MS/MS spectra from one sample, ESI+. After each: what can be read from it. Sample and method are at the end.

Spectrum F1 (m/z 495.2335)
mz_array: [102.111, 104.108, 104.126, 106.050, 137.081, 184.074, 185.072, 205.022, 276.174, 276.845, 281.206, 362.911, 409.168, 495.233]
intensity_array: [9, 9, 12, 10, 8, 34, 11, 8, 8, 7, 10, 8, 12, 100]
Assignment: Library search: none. No confident formula. Fragments with one fitting formula: 106.050 C3H8NO3+, 104.108 C5H14NO+. Commonly read as 104.108 (choline), though other structures fit. Retention 8.2 min.

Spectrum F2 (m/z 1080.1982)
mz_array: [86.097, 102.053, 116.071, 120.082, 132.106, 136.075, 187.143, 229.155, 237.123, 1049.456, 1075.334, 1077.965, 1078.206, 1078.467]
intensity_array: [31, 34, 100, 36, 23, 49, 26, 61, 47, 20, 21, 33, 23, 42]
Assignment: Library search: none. No confident formula. Fragments with one fitting formula: 116.071 C5H10NO2+, 86.097 C5H12N+. Commonly read as 86.097 (leucine or isoleucine immonium), though other structures fit. Retention 7.0 min.

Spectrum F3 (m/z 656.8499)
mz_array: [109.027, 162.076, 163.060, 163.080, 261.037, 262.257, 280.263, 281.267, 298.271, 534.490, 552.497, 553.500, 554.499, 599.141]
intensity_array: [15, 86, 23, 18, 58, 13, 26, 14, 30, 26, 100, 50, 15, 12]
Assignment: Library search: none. No confident formula. Retention 10.1 min.

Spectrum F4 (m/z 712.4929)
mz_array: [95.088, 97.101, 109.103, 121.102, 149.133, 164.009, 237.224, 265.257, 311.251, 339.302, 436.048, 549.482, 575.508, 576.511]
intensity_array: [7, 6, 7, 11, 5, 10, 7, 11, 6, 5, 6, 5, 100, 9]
ion: [null, "C7H13+", null, "C9H13+", "C11H17+", null, null, null, null, "C25H39+", null, null, "C37H67O4+", null]
Assignment: Tentative composition C39H71NO8P+. Class: Glycerophospholipids. Retention 11.8 min.

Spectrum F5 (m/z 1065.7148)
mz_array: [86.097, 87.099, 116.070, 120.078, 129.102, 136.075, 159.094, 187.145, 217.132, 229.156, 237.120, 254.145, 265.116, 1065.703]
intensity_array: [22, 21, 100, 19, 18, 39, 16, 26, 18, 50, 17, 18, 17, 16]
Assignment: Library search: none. No confident formula. Fragments with one fitting formula: 116.070 C5H10NO2+, 86.097 C5H12N+. Commonly read as 86.097 (leucine or isoleucine immonium), though other structures fit. Retention 6.8 min.

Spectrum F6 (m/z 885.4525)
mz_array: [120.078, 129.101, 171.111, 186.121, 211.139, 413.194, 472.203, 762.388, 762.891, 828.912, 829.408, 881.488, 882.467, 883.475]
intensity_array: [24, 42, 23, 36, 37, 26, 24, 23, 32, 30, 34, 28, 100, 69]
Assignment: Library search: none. No confident formula. Retention 5.3 min.

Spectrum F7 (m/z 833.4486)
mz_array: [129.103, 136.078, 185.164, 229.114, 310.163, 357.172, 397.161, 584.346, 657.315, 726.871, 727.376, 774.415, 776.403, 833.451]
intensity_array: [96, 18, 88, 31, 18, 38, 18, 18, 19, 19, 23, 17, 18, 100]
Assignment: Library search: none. No confident formula. Retention 6.3 min.

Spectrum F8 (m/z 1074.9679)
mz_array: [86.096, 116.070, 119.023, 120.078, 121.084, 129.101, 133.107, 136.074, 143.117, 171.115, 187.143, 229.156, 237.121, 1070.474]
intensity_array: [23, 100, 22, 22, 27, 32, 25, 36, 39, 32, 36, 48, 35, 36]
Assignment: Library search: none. No confident formula. Fragments with one fitting formula: 116.070 C5H10NO2+, 86.096 C5H12N+. Commonly read as 86.096 (leucine or isoleucine immonium), though other structures fit. Retention 6.6 min.

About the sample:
Organism: Solanum tuberosum
Acquired on: maXis Impact
Study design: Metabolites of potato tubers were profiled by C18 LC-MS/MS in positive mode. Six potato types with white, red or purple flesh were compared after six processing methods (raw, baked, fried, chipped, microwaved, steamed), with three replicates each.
Run details: method: C18 reversed-phase, positive polarity, maXis Impact; flesh color: White; treatment: Steamed; material: potato tuber; strain: Russet Burbank
Study: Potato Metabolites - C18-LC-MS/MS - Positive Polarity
